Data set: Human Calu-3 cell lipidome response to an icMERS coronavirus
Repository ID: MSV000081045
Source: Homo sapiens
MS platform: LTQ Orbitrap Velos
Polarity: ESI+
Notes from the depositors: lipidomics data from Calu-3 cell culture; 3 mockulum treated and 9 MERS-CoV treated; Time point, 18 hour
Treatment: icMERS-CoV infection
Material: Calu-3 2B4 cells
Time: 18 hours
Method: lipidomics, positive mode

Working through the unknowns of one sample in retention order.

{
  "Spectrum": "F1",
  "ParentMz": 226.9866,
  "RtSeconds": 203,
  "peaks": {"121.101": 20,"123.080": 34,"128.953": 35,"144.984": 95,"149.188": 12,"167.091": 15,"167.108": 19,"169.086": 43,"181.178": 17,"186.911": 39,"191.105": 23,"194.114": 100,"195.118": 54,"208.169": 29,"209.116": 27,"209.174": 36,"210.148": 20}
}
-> Probably not a sample metabolite as such: salt cluster ion, C4H7O5Na4+. A better scan would help confirm this.

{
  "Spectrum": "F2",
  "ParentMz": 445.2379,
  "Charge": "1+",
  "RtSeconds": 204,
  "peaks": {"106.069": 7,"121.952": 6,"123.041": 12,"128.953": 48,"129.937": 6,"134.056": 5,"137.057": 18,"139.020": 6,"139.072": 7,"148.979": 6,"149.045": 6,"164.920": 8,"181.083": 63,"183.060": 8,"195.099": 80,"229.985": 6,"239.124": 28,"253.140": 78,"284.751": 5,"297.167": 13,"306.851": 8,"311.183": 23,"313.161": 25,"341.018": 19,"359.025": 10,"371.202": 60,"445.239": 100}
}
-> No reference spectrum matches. Tentative formulas, best first: C20H38NaO9+ 0.20.

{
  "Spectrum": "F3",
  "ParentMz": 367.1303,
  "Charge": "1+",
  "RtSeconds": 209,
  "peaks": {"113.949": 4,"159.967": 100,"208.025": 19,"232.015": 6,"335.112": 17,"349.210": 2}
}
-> Ion formula C17H23N2O5S+; adduct and structure open. A better scan would help confirm this. Much of the strong signal is not assigned to this ion.
